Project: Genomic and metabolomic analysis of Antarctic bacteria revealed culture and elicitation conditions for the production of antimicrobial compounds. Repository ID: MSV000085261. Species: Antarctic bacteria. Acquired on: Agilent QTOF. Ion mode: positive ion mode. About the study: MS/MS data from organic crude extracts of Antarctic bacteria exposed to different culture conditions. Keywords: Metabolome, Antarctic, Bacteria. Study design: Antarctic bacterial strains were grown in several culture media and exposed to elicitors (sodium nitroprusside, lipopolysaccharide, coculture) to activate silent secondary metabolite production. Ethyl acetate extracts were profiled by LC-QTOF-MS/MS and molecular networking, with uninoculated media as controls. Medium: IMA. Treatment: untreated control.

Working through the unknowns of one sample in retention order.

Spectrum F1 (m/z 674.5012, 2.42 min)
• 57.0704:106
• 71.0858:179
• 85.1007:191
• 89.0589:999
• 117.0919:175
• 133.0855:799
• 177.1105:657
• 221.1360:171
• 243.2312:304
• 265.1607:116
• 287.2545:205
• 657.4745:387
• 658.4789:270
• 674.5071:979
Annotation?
[M+NH4]+ of C33H68O12; a weak lead is CCCCCCCCCCCOCCOCCOCCOCCOCCOCCOCCOCCOCCOCCOCCO or something close to it. Likely class: Organooxygen compounds.
Peak assignments: 674.5071 = C33H72NO12+ (precursor) | 657.4745 = C33H69O12+ | 287.2545 = C17H35O3+ | 243.2312 = C15H31O2+ | 221.1360 = C10H21O5+ | 177.1105 = C8H17O4+ | 133.0855 = C6H13O3+ | 117.0919 = C6H13O2+ | 89.0589 = C4H9O2+ | 85.1007 = C6H13+ | 71.0858 = C5H11+ | 57.0704 = C4H9+
Candidates for C33H68O12 [M+NH4]+, with the chance of each: CCCCCCCCCCCOCCOCCOCCOCCOCCOCCOCCOCCOCCOCCOCCO 0.58 | other 0.42

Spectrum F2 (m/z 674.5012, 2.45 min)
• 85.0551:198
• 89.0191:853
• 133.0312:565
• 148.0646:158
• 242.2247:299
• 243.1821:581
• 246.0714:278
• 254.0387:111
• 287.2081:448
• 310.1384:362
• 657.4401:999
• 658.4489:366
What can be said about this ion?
Best ion formula, uncertain: C33H72NO12+. A better scan would help confirm this.

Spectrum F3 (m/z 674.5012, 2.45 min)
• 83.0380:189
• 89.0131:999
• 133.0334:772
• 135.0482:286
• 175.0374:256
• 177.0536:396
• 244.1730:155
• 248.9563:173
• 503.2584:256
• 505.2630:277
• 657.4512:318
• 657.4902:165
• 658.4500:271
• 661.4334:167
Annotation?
Best ion formula, uncertain: C33H72NO12+. A better scan would help confirm this. Some main peaks are unassigned, so the spectrum may be mixed.

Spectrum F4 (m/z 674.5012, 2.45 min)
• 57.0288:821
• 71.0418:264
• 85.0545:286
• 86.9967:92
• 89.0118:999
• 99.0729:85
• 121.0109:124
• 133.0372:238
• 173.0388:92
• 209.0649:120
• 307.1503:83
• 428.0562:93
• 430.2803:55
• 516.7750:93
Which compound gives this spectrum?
Best ion formula, uncertain: C33H72NO12+. A better scan would help confirm this. Some main peaks are unassigned, so the spectrum may be mixed.

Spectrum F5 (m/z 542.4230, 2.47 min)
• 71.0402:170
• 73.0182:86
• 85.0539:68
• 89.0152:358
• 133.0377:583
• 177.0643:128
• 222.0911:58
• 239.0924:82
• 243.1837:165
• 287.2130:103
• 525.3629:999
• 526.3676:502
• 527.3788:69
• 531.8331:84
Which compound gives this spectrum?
Composition C27H60NO9+; not identified further. A better scan would help confirm this.

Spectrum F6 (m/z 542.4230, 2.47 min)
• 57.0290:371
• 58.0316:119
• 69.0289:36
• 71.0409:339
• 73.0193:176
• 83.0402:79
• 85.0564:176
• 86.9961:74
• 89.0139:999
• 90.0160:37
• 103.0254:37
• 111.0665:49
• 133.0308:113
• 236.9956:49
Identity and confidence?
Best ion formula, uncertain: C27H60NO9+. A better scan would help confirm this. Some main peaks are unassigned, so the spectrum may be mixed.

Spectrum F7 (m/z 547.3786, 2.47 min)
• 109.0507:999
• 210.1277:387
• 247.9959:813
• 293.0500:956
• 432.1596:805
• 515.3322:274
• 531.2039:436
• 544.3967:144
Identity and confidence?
Composition C27H56NaO9+; not identified further. Another ion of the same compound would help confirm this.

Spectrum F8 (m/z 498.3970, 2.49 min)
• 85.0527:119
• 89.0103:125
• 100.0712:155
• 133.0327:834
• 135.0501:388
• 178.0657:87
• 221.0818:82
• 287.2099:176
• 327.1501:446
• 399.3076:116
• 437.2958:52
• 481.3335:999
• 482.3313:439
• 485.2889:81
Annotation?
Best ion formula, uncertain: C25H56NO8+. A better scan would help confirm this. Some main peaks are unassigned, so the spectrum may be mixed.
